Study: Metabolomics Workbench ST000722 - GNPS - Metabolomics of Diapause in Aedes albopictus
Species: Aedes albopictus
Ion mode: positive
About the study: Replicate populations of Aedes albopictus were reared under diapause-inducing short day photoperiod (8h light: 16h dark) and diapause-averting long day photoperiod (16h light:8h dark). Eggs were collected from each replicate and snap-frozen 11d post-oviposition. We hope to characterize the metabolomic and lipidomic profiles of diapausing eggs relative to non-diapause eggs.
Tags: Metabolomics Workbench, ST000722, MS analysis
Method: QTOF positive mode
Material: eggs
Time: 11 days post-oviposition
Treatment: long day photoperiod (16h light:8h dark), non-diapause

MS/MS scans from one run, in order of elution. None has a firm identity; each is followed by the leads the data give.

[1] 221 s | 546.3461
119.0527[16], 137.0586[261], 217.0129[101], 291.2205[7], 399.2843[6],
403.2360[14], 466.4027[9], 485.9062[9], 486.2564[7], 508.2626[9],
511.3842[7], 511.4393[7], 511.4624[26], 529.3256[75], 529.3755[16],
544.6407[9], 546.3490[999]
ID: C28H52NO7S+; most likely C28H48O7S as [M+NH4]+. No structure assigned. A better scan would help confirm this. (p = 0.92).
Fragment ions: 119.0527 C5H11OS+; 137.0586 C8H9O2+; 546.3490 C28H52NO7S+ (precursor)

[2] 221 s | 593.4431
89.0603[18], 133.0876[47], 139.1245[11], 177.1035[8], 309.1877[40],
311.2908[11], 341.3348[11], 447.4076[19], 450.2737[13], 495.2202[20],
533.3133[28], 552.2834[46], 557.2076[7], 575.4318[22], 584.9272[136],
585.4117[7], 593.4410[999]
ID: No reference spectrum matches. No confident formula. Precursor loses H2O to 575.4318. By mass alone: 89.0603 C4H9O2+.

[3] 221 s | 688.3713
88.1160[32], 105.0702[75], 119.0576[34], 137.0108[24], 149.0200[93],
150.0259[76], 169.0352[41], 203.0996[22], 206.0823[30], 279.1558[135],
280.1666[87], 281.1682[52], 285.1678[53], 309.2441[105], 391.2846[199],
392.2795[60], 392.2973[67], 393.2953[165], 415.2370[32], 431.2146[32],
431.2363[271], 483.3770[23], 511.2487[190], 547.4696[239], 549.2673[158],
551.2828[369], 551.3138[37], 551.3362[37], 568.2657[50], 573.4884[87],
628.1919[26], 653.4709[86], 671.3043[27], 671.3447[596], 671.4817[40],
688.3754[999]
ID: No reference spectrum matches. No confident formula. Precursor loses NH3 to 671.3447. By mass alone: 105.0702 C8H9+.

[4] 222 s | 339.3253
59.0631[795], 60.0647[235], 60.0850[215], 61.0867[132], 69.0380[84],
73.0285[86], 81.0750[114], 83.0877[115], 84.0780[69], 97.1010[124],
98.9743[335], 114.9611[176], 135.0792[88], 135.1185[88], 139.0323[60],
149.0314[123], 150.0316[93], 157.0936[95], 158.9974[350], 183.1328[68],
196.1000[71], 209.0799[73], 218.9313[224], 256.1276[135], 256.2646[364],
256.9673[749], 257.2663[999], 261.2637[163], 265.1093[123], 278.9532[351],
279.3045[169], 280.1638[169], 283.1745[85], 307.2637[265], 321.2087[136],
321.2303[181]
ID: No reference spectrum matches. No confident formula. Precursor loses C2H4O2 to 279.3045. By mass alone: 97.1010 C7H13+, 73.0285 C3H5O2+.

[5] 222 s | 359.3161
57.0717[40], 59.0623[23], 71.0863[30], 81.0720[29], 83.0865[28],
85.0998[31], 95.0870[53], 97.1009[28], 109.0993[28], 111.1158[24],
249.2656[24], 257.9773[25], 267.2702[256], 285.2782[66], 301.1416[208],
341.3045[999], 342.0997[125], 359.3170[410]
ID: Tentatively the lipid MG 18:0 (C21H42O4, [M+H]+). A better scan would help confirm this. (p = 0.67).
Fragment ions: 285.2782 C18H37O2+ (loss of C3H6O2); 341.3045 C21H41O3+ (loss of H2O); 359.3170 C21H43O4+ (precursor)

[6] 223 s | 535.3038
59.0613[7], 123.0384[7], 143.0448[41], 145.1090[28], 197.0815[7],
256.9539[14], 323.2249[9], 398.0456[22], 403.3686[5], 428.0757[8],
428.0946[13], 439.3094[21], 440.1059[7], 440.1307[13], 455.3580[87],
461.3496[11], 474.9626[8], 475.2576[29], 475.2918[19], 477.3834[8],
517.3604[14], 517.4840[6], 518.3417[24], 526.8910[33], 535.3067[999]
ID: Best ion formula, uncertain: C28H48NaO6S+. Another ion of the same compound would help confirm this.

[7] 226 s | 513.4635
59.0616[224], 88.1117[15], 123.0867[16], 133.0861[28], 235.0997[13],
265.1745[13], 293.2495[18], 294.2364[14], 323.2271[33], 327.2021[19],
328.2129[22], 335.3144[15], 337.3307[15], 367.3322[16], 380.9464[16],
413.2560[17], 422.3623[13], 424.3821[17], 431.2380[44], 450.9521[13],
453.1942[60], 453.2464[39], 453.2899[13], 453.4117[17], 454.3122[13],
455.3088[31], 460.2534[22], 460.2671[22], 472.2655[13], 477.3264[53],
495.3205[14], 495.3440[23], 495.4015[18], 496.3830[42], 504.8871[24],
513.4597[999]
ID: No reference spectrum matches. No confident formula. By mass alone: 133.0861 C6H13O3+, 88.1117 C5H14N+.

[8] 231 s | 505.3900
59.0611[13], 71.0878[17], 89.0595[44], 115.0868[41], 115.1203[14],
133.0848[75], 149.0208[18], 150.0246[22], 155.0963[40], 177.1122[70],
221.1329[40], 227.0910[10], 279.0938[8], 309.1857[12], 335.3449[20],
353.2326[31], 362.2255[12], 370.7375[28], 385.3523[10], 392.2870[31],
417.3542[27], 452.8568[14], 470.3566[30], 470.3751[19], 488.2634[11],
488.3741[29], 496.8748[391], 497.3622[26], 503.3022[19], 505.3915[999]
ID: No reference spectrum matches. No confident formula. By mass alone: 115.0868 C5H11N2O+, 89.0595 C4H9O2+.

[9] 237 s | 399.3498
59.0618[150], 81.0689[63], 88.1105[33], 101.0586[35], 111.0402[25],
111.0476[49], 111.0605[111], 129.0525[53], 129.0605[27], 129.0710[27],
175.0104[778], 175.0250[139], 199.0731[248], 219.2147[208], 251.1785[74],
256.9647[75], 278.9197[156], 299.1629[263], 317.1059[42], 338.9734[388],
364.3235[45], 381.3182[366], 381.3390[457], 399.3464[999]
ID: Best ion formula, uncertain: C24H47O4+. A better scan would help confirm this.

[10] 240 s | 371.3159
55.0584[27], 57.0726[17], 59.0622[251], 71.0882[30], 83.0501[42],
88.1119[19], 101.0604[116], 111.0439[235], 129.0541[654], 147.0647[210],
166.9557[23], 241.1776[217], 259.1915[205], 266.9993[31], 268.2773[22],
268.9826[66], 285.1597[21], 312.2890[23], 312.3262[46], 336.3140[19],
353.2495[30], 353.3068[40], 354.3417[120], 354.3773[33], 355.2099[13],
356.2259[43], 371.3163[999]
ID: Tentatively Di(2-ethylhexyl) adipate, CCCCC(CC)COC(=O)CCCCC(=O)OCC(CC)CCCC (C22H42O4, [M+H]+). Likely class: Fatty Acyls. A better scan would help confirm this. (p = 0.64).
Candidates for C22H42O4 [M+H]+, with the chance of each: 64% Di(2-ethylhexyl) adipate, CCCCC(CC)COC(=O)CCCCC(=O)OCC(CC)CCCC; 9% Dioctyl adipate, CCCCCCCCOC(=O)CCCCC(=O)OCCCCCCCC; 27% other
Fragment ions: 101.0604 C5H9O2+; 111.0439 C6H7O2+; 129.0541 C6H9O3+; 147.0647 C6H11O4+; 259.1915 C14H27O4+ (loss of C8H16); 371.3163 C22H43O4+ (precursor)

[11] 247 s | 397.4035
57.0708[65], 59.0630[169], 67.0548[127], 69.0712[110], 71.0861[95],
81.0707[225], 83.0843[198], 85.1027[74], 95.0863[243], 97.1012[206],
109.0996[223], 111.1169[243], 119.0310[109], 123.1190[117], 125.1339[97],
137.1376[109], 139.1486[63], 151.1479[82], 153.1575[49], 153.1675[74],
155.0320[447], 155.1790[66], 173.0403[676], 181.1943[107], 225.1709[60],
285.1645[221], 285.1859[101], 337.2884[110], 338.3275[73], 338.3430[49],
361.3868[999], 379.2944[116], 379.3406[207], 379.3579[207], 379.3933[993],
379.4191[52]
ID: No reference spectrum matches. No confident formula. Precursor loses H2O to 379.3933. By mass alone: 155.1790 C11H23+, 151.1479 C11H19+, 139.1486 C10H19+, 111.1169 C8H15+, 97.1012 C7H13+, 95.0863 C7H11+, 83.0843 C6H11+, 81.0707 C6H9+, 71.0861 C5H11+, 67.0548 C5H7+, 57.0708 C4H9+.

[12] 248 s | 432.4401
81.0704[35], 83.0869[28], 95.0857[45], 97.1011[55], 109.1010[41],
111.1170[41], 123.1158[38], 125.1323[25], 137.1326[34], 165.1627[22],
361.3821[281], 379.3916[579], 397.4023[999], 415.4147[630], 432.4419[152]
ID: C26H58NO3+; most likely C26H54O3 as [M+NH4]+. No structure assigned. (p = 0.75).
Candidates for C26H54O3 [M+NH4]+, with the chance of each: 9% hexacosane-1,3,25-triol, CC(O)CCCCCCCCCCCCCCCCCCCCCC(O)CCO; 5% OCCCCCCCCCCCCCCCCCCCCCCCCC(O)CO (in silico); 86% other
Fragment ions: 95.0857 C7H11+; 97.1011 C7H13+; 109.1010 C8H13+; 111.1170 C8H15+; 361.3821 C26H49+ (loss of H9NO3); 379.3916 C26H51O+ (loss of 2 H2O + NH3); 397.4023 C26H53O2+ (loss of H2O + NH3); 415.4147 C26H55O3+ (loss of NH3); 432.4419 C26H58NO3+ (precursor)

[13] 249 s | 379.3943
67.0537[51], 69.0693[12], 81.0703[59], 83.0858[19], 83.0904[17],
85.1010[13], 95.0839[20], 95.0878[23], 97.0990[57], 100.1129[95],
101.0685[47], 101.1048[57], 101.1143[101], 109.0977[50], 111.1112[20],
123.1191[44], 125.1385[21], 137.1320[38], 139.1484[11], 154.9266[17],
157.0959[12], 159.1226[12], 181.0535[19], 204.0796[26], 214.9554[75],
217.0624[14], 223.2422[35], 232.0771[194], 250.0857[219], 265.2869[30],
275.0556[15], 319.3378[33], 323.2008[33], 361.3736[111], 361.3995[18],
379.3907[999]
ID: Best ion formula, uncertain: C26H51O+. Another ion of the same compound would help confirm this.

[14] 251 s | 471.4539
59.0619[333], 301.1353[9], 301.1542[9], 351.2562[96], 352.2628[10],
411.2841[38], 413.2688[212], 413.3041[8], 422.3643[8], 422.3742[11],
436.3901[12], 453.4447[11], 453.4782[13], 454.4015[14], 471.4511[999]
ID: Composition C28H59N2O3+; not identified further. Another ion of the same compound would help confirm this.

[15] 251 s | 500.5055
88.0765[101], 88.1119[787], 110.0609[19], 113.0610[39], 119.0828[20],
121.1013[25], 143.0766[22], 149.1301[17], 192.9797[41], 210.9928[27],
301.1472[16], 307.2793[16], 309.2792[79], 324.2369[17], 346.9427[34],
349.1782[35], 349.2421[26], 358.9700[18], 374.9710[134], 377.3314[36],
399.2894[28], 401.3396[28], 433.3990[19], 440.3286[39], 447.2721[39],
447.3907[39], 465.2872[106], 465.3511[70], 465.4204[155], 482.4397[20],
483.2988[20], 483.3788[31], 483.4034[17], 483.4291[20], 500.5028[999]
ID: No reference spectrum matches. No confident formula. By mass alone: 88.1119 C5H14N+, 88.0765 C4H10NO+.

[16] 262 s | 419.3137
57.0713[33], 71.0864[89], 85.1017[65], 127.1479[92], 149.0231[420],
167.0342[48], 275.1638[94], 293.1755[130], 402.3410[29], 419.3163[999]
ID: Likely Diisononyl phthalate, CC(C)CCCCCCOC(=O)c1ccccc1C(=O)OCCCCCCC(C)C or a close isomer (C26H42O4, [M+H]+). Likely class: Benzene and substituted derivatives. (p = 0.76).
Candidates for C26H42O4 [M+H]+, with the chance of each: 76% Diisononyl phthalate, CC(C)CCCCCCOC(=O)c1ccccc1C(=O)OCCCCCCC(C)C; 8% Bis(3,5,5-trimethylhexyl) phthalate, CC(CCOC(=O)c1ccccc1C(=O)OCCC(C)CC(C)(C)C)CC(C)(C)C; 16% other
Fragment ions: 71.0864 C5H11+; 85.1017 C6H13+; 127.1479 C9H19+; 149.0231 C8H5O3+; 167.0342 C8H7O4+; 275.1638 C17H23O3+ (loss of C9H20O); 293.1755 C17H25O4+ (loss of C9H18); 419.3163 C26H43O4+ (precursor)
